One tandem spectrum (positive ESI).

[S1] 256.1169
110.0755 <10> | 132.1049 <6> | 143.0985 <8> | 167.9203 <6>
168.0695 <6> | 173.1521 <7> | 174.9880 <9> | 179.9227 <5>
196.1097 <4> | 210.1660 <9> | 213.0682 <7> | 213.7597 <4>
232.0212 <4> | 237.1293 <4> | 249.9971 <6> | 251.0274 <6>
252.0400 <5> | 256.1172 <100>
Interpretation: Ion formula probably C10H19NNaO5+. Another ion of the same compound would help confirm this. Retention 186 s.

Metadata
Source: Mus musculus
Instrument: maXis
Preparation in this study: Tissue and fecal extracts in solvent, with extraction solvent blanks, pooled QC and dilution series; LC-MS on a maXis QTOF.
This injection: treatment: Streptococcus with PIC; material: placenta
Data set: CalTech murine model autism study
Tags: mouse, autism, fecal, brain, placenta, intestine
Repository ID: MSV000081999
